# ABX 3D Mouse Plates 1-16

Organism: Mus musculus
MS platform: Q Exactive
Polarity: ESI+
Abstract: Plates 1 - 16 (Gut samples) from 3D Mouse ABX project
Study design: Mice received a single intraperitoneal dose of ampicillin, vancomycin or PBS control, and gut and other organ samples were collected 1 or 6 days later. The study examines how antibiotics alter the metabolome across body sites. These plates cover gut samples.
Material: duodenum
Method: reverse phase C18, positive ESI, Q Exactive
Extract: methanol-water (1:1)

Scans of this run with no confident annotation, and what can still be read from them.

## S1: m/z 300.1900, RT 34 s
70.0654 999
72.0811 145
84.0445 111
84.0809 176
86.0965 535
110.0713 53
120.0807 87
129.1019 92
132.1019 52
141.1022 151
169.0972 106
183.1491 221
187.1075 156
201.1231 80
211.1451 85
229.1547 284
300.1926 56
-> Ion C14H26N3O4+, likely [M+H]+ of C14H25N3O4; structure open.
Candidates for C14H25N3O4 [M+H]+, with the chance of each: 0.16 Ile-Pro-Ala, CCC(C)C(N)C(=O)N1CCCC1C(=O)NC(C)C(=O)O; 0.11 Leu-Pro-Ala, CC(C)CC(N)C(=O)N1CCCC1C(=O)NC(C)C(=O)O; 0.73 none of these
Fragment ions: m/z 70.0654 C4H8N+; m/z 72.0811 C4H10N+; m/z 84.0445 C4H6NO+; m/z 84.0809 C5H10N+; m/z 86.0965 C5H12N+; m/z 110.0713 C5H8N3+ (loss of C9H18O4); m/z 120.0807 C8H10N+ (loss of C6H16N2O4); m/z 132.1019 C6H14NO2+ (loss of C8H12N2O2); m/z 141.1022 C7H13N2O+ (loss of C7H13NO3); m/z 169.0972 C8H13N2O2+ (loss of C6H13NO2); m/z 183.1491 C10H19N2O+ (loss of C4H7NO3); m/z 187.1075 C8H15N2O3+ (loss of C6H11NO); m/z 201.1231 C9H17N2O3+ (loss of C5H9NO); m/z 211.1451 C11H19N2O2+ (loss of C3H7NO2); m/z 229.1547 C11H21N2O3+ (loss of C3H5NO); m/z 300.1926 C14H26N3O4+ (precursor)

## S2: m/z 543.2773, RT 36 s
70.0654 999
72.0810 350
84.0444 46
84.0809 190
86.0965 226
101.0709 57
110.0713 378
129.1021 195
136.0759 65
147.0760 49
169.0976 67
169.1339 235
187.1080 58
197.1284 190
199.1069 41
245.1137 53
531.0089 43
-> Best ion formula, uncertain: C23H39N6O9+. Another ion of the same compound would help confirm this.
Fragment ions: m/z 70.0654 C4H8N+; m/z 72.0810 C4H10N+; m/z 84.0444 C4H6NO+; m/z 84.0809 C5H10N+; m/z 86.0965 C5H12N+; m/z 101.0709 C4H9N2O+; m/z 110.0713 C5H8N3+; m/z 136.0759 C8H10NO+; m/z 147.0760 C5H11N2O3+; m/z 169.0976 C8H13N2O2+; m/z 169.1339 C9H17N2O+; m/z 187.1080 C8H15N2O3+; m/z 197.1284 C10H17N2O2+; m/z 199.1069 C9H15N2O3+

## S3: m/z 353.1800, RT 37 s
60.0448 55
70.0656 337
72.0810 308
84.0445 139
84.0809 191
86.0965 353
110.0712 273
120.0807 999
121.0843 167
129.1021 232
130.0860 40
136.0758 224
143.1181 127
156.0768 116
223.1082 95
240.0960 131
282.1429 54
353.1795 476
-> Best ion formula, uncertain: C16H25N4O5+. May be an in-source fragment.
Fragment ions: m/z 60.0448 C2H6NO+; m/z 70.0656 C4H8N+; m/z 72.0810 C4H10N+; m/z 84.0445 C4H6NO+; m/z 84.0809 C5H10N+; m/z 86.0965 C5H12N+; m/z 110.0712 C5H8N3+; m/z 120.0807 C8H10N+; m/z 130.0860 C6H12NO2+; m/z 136.0758 C8H10NO+; m/z 143.1181 C7H15N2O+; m/z 156.0768 C6H10N3O2+ (loss of C10H15NO3); m/z 223.1082 C11H15N2O3+ (loss of C5H10N2O2); m/z 353.1795 C16H25N4O5+ (precursor)

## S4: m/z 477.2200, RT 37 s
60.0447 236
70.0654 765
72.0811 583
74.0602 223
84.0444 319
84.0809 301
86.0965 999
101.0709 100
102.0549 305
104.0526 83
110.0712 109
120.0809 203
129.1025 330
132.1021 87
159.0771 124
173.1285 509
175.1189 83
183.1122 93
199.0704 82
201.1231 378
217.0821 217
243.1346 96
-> Ion C23H30N6NaO4+, likely [M+Na]+ of C23H30N6O4; structure open. Another ion of the same compound would help confirm this.
Fragment ions: m/z 60.0447 C2H6NO+; m/z 70.0654 C4H8N+; m/z 72.0811 C4H10N+; m/z 74.0602 C3H8NO+; m/z 84.0444 C4H6NO+; m/z 84.0809 C5H10N+; m/z 86.0965 C5H12N+; m/z 101.0709 C4H9N2O+; m/z 102.0549 C4H8NO2+; m/z 110.0712 C5H8N3+; m/z 120.0809 C8H10N+; m/z 132.1021 C6H14NO2+; m/z 159.0771 C6H11N2O3+; m/z 173.1285 C8H17N2O2+; m/z 175.1189 C6H15N4O2+; m/z 183.1122 C9H15N2O2+; m/z 201.1231 C9H17N2O3+; m/z 217.0821 C9H12N3NaO2+•

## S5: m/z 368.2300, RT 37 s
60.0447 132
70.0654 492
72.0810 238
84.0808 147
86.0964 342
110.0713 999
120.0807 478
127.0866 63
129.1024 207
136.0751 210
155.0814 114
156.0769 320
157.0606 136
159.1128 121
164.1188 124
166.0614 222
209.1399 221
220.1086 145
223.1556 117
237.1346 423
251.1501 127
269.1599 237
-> [M+H]+ of C17H29N5O4; a weak lead is CC(C)CC(N)C(=O)NC(Cc1cnc[nH]1)C(=O)NC(C(=O)O)C(C)C or something close to it.
Fragment ions: m/z 60.0447 C2H6NO+; m/z 70.0654 C4H8N+; m/z 72.0810 C4H10N+; m/z 84.0808 C5H10N+; m/z 86.0964 C5H12N+; m/z 110.0713 C5H8N3+; m/z 120.0807 C8H10N+; m/z 127.0866 C6H11N2O+; m/z 136.0751 C8H10NO+; m/z 155.0814 C7H11N2O2+; m/z 156.0769 C6H10N3O2+; m/z 157.0606 C6H9N2O3+; m/z 159.1128 C7H15N2O2+; m/z 164.1188 C9H14N3+; m/z 166.0614 C7H8N3O2+; m/z 209.1399 C10H17N4O+ (loss of C7H13NO3); m/z 220.1086 C11H14N3O2+ (loss of C6H16N2O2); m/z 223.1556 C11H19N4O+ (loss of C6H11NO3); m/z 237.1346 C11H17N4O2+ (loss of C6H13NO2); m/z 251.1501 C12H19N4O2+ (loss of C5H11NO2); m/z 269.1599 C12H21N4O3+ (loss of C5H9NO)

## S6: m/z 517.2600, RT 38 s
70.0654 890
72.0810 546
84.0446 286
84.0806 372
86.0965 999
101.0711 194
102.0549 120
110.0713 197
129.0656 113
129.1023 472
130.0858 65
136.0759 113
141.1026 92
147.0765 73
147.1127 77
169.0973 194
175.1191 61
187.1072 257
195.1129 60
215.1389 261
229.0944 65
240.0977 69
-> Ion C21H37N6O9+, likely [M+H]+ of C21H36N6O9; structure open. A better scan would help confirm this.
Candidates for C21H36N6O9 [M+H]+, with the chance of each: 0.11 CC(C)C(NC(=O)C(N)CO)C(=O)NC(CC(N)=O)C(=O)N1CCCC1C(=O)NC(C(=O)O)C(C)O (in silico); 0.89 none of these
Fragment ions: m/z 70.0654 C4H8N+; m/z 72.0810 C4H10N+; m/z 84.0446 C4H6NO+; m/z 84.0806 C5H10N+; m/z 86.0965 C5H12N+; m/z 101.0711 C4H9N2O+; m/z 102.0549 C4H8NO2+; m/z 110.0713 C5H8N3+; m/z 129.0656 C5H9N2O2+; m/z 130.0858 C6H12NO2+; m/z 136.0759 C8H10NO+; m/z 141.1026 C7H13N2O+; m/z 147.0765 C5H11N2O3+; m/z 147.1127 C6H15N2O2+; m/z 169.0973 C8H13N2O2+; m/z 175.1191 C6H15N4O2+; m/z 187.1072 C8H15N2O3+; m/z 195.1129 C10H15N2O2+; m/z 215.1389 C10H19N2O3+; m/z 240.0977 C10H14N3O4+

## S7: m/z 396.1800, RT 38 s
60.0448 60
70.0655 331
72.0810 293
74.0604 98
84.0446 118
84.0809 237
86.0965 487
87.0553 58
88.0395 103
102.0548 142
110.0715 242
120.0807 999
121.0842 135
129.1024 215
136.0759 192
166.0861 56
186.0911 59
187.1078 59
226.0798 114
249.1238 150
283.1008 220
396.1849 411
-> Best ion formula, uncertain: C15H30N3O7S+. Another ion of the same compound would help confirm this.
Fragment ions: m/z 60.0448 C2H6NO+; m/z 70.0655 C4H8N+; m/z 72.0810 C4H10N+; m/z 74.0604 C3H8NO+; m/z 84.0446 C4H6NO+; m/z 84.0809 C5H10N+; m/z 86.0965 C5H12N+; m/z 87.0553 C3H7N2O+; m/z 88.0395 C3H6NO2+; m/z 102.0548 C4H8NO2+; m/z 110.0715 C5H8N3+; m/z 120.0807 C8H10N+; m/z 136.0759 C8H10NO+; m/z 166.0861 C9H12NO2+; m/z 186.0911 C12H12NO+; m/z 187.1078 C8H15N2O3+; m/z 249.1238 C13H17N2O3+ (loss of C2H13NO4S); m/z 283.1008 C14H19O4S+ (loss of CH11N3O3)

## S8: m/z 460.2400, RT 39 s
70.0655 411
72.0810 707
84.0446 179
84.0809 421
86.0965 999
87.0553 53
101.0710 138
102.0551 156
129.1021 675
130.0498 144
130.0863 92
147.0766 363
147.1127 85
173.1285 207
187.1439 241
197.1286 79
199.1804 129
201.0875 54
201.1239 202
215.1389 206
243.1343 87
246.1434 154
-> Ion C19H34N5O8+, likely [M+H]+ of C19H33N5O8; structure open.
Fragment ions: m/z 70.0655 C4H8N+; m/z 72.0810 C4H10N+; m/z 84.0446 C4H6NO+; m/z 84.0809 C5H10N+; m/z 86.0965 C5H12N+; m/z 87.0553 C3H7N2O+; m/z 101.0710 C4H9N2O+; m/z 102.0551 C4H8NO2+; m/z 130.0498 C5H8NO3+; m/z 130.0863 C6H12NO2+; m/z 147.0766 C5H11N2O3+; m/z 147.1127 C6H15N2O2+; m/z 173.1285 C8H17N2O2+; m/z 187.1439 C9H19N2O2+; m/z 197.1286 C10H17N2O2+; m/z 199.1804 C11H23N2O+; m/z 201.0875 C8H13N2O4+; m/z 201.1239 C9H17N2O3+; m/z 215.1389 C10H19N2O3+; m/z 243.1343 C11H19N2O4+

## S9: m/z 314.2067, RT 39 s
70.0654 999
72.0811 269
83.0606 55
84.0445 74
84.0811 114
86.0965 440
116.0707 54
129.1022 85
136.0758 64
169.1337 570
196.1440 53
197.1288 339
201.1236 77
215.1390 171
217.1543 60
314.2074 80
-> [M+H]+ of C15H27N3O4; a weak lead is Pro-Val-Val, CC(C)C(NC(=O)C(NC(=O)C1CCCN1)C(C)C)C(=O)O or something close to it.
Candidates for C15H27N3O4 [M+H]+, with the chance of each: 0.61 Pro-Val-Val, CC(C)C(NC(=O)C(NC(=O)C1CCCN1)C(C)C)C(=O)O; 0.39 none of these
Fragment ions: m/z 70.0654 C4H8N+; m/z 72.0811 C4H10N+; m/z 83.0606 C4H7N2+; m/z 84.0445 C4H6NO+; m/z 84.0811 C5H10N+; m/z 86.0965 C5H12N+; m/z 116.0707 C5H10NO2+ (loss of C10H18N2O2); m/z 136.0758 C8H10NO+ (loss of C7H18N2O3); m/z 169.1337 C9H17N2O+ (loss of C6H11NO3); m/z 196.1440 C10H18N3O+ (loss of C5H10O3); m/z 197.1288 C10H17N2O2+ (loss of C5H11NO2); m/z 201.1236 C9H17N2O3+ (loss of C6H11NO); m/z 215.1390 C10H19N2O3+ (loss of C5H9NO); m/z 217.1543 C10H21N2O3+ (loss of C5H7NO); m/z 314.2074 C15H28N3O4+ (precursor)

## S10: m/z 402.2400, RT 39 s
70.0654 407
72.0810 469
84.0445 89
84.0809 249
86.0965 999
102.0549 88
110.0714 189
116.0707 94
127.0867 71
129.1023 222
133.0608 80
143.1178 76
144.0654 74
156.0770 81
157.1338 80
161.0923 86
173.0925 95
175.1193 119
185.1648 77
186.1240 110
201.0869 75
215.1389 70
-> By mass alone: 173.0925 C7H13N2O3+, 161.0923 C6H13N2O3+, 157.1338 C8H17N2O+, 156.0770 C6H10N3O2+, 144.0654 C6H10NO3+, 143.1178 C7H15N2O+, 127.0867 C6H11N2O+, 116.0707 C5H10NO2+, 110.0714 C5H8N3+, 102.0549 C4H8NO2+, 86.0965 C5H12N+, 84.0809 C5H10N+, 84.0445 C4H6NO+, 72.0810 C4H10N+, 70.0654 C4H8N+.

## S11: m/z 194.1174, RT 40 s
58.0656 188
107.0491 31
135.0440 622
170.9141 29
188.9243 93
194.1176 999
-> Tentatively (4-carboxyphenyl)methyl-trimethylazanium, C[N+](C)(C)Cc1ccc(C(=O)O)cc1 (C11H16NO2, [M]+).
Candidates for C11H16NO2 [M]+, with the chance of each: 0.57 (4-carboxyphenyl)methyl-trimethylazanium, C[N+](C)(C)Cc1ccc(C(=O)O)cc1; 0.06 (3-carboxyphenyl)methyl-trimethylazanium, C[N+](C)(C)Cc1cccc(C(=O)O)c1; 0.37 none of these
Fragment ions: m/z 58.0656 C3H8N+ (loss of C8H8O2); m/z 107.0491 C7H7O+ (loss of C4H9NO); m/z 135.0440 C8H7O2+ (loss of C3H9N); m/z 194.1176 C11H16NO2+ (precursor)

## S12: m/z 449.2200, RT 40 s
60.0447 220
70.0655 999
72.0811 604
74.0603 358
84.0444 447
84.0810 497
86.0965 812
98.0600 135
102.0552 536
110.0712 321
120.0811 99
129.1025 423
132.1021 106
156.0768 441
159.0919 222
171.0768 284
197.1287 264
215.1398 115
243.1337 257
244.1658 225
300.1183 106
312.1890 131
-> By mass alone: 171.0768 C7H11N2O3+, 159.0919 C10H11N2+, 156.0768 C6H10N3O2+, 132.1021 C6H14NO2+, 120.0811 C8H10N+, 110.0712 C5H8N3+, 102.0552 C4H8NO2+, 98.0600 C5H8NO+, 86.0965 C5H12N+, 84.0810 C5H10N+, 84.0444 C4H6NO+, 74.0603 C3H8NO+, 72.0811 C4H10N+, 70.0655 C4H8N+, 60.0447 C2H6NO+.

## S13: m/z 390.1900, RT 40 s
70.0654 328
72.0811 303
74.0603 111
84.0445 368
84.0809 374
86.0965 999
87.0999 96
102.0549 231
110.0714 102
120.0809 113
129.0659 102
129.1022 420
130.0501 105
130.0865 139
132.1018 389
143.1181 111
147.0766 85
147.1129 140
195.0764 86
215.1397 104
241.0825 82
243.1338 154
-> By mass alone: 147.1129 C6H15N2O2+, 147.0766 C5H11N2O3+, 143.1181 C7H15N2O+, 132.1018 C6H14NO2+, 130.0865 C6H12NO2+, 130.0501 C5H8NO3+, 129.0659 C5H9N2O2+, 120.0809 C8H10N+, 110.0714 C5H8N3+, 102.0549 C4H8NO2+, 86.0965 C5H12N+, 84.0809 C5H10N+, 84.0445 C4H6NO+, 74.0603 C3H8NO+, 72.0811 C4H10N+, 70.0654 C4H8N+.

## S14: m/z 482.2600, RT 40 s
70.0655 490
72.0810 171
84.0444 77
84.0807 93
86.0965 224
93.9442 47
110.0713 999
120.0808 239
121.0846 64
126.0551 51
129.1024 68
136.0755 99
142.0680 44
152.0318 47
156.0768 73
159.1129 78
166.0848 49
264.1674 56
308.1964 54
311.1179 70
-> Best ion formula, uncertain: C20H37N5NaO7+.
Fragment ions: m/z 70.0655 C4H8N+; m/z 72.0810 C4H10N+; m/z 84.0444 C4H6NO+; m/z 84.0807 C5H10N+; m/z 86.0965 C5H12N+; m/z 110.0713 C5H8N3+; m/z 120.0808 C8H10N+; m/z 126.0551 C6H8NO2+; m/z 136.0755 C8H10NO+; m/z 152.0318 C5H7NNaO3+; m/z 156.0768 C6H10N3O2+; m/z 159.1129 C7H15N2O2+; m/z 308.1964 C16H26N3O3+ (loss of C4H11N2NaO4)

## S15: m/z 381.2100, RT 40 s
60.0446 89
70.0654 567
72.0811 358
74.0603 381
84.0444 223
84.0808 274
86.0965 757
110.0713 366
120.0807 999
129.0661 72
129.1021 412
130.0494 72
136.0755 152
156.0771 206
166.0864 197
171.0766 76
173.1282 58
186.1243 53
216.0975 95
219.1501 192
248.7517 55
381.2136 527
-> By mass alone: 173.1282 C8H17N2O2+, 171.0766 C7H11N2O3+, 166.0864 C9H12NO2+, 156.0771 C6H10N3O2+, 136.0755 C8H10NO+, 130.0494 C5H8NO3+, 129.0661 C5H9N2O2+, 120.0807 C8H10N+, 110.0713 C5H8N3+, 86.0965 C5H12N+, 84.0808 C5H10N+, 84.0444 C4H6NO+, 74.0603 C3H8NO+, 72.0811 C4H10N+, 70.0654 C4H8N+, 60.0446 C2H6NO+.

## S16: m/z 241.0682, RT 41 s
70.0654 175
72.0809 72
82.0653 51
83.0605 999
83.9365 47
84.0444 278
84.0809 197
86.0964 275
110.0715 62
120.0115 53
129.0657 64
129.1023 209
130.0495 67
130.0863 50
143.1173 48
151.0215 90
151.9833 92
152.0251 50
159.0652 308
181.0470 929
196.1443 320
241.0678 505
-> Losses from the precursor: C2H4O2 to 181.0470. By mass alone: 159.0652 C7H11O4+, 130.0495 C5H8NO3+, 129.0657 C5H9N2O2+, 110.0715 C5H8N3+, 84.0444 C4H6NO+, 83.0605 C4H7N2+, 82.0653 C5H8N+, 70.0654 C4H8N+.

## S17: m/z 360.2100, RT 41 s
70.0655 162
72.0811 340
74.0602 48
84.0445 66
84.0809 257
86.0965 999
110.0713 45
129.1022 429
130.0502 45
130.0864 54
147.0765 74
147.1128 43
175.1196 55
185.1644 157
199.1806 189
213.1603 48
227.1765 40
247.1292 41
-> By mass alone: 147.0765 C5H11N2O3+, 130.0864 C6H12NO2+, 86.0965 C5H12N+, 84.0809 C5H10N+, 84.0445 C4H6NO+, 72.0811 C4H10N+, 70.0655 C4H8N+. Tentative formulas, best first: C20H30N3OS+ 0.33.

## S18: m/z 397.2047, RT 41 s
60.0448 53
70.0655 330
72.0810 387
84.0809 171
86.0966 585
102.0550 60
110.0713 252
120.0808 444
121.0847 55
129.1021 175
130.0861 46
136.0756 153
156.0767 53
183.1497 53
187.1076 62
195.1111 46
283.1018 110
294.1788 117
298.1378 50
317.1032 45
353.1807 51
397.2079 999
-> Best ion formula, uncertain: C16H30N4NaO6+.
Fragment ions: m/z 60.0448 C2H6NO+; m/z 70.0655 C4H8N+; m/z 72.0810 C4H10N+; m/z 84.0809 C5H10N+; m/z 86.0966 C5H12N+; m/z 102.0550 C4H8NO2+; m/z 110.0713 C5H8N3+; m/z 120.0808 C8H10N+; m/z 130.0861 C6H12NO2+; m/z 136.0756 C8H10NO+; m/z 156.0767 C6H10N3O2+; m/z 183.1497 C10H19N2O+; m/z 187.1076 C8H15N2O3+; m/z 195.1111 C8H16N2NaO2+; m/z 283.1018 C9H16N4NaO5+ (loss of C7H14O); m/z 294.1788 C13H25N3NaO3+ (loss of C3H5NO3); m/z 298.1378 C11H21N3NaO5+ (loss of C5H9NO); m/z 397.2079 C16H30N4NaO6+ (precursor)

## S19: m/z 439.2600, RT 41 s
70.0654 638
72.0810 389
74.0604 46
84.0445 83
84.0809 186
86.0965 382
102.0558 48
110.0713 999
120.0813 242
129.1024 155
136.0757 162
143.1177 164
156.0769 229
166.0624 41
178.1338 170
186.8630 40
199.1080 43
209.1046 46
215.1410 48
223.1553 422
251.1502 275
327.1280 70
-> By mass alone: 156.0769 C6H10N3O2+, 143.1177 C7H15N2O+, 136.0757 C8H10NO+, 120.0813 C8H10N+, 110.0713 C5H8N3+, 86.0965 C5H12N+, 84.0809 C5H10N+, 84.0445 C4H6NO+, 72.0810 C4H10N+, 70.0654 C4H8N+.

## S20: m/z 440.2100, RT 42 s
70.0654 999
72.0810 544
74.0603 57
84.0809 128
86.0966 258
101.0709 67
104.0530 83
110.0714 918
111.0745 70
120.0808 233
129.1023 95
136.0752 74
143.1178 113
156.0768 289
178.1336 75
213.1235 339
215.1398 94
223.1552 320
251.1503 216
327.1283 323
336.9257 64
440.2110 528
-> By mass alone: 156.0768 C6H10N3O2+, 143.1178 C7H15N2O+, 120.0808 C8H10N+, 110.0714 C5H8N3+, 101.0709 C4H9N2O+, 86.0966 C5H12N+, 84.0809 C5H10N+, 74.0603 C3H8NO+, 72.0810 C4H10N+, 70.0654 C4H8N+.

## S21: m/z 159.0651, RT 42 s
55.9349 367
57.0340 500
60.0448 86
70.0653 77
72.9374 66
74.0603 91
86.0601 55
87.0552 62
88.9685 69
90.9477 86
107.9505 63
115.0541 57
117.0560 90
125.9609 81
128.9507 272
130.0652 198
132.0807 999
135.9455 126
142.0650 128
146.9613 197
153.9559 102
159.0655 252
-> Best ion formula, uncertain: C7H11O4+. A better scan would help confirm this.

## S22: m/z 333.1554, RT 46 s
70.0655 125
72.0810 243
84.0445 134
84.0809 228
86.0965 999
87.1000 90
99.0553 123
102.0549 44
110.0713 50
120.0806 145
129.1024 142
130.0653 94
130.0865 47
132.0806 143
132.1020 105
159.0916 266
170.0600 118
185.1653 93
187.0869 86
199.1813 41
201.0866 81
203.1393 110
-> [M+H]+ of C16H20N4O4; probably CC(N)C(=O)NC(Cc1c[nH]c2ccccc12)C(=O)NCC(=O)O or a near isomer.
Candidates for C16H20N4O4 [M+H]+, with the chance of each: 0.72 CC(N)C(=O)NC(Cc1c[nH]c2ccccc12)C(=O)NCC(=O)O; 0.28 none of these
Fragment ions: m/z 70.0655 C4H8N+; m/z 72.0810 C4H10N+; m/z 84.0445 C4H6NO+; m/z 84.0809 C5H10N+; m/z 86.0965 C5H12N+; m/z 99.0553 C4H7N2O+; m/z 102.0549 C4H8NO2+; m/z 110.0713 C5H8N3+; m/z 120.0806 C8H10N+; m/z 130.0653 C9H8N+; m/z 130.0865 C6H12NO2+; m/z 132.0806 C9H10N+; m/z 132.1020 C6H14NO2+; m/z 159.0916 C10H11N2+ (loss of C6H10N2O4); m/z 170.0600 C11H8NO+ (loss of C5H13N3O3); m/z 187.0869 C11H11N2O+ (loss of C5H10N2O3); m/z 201.0866 C8H13N2O4+ (loss of C8H8N2)
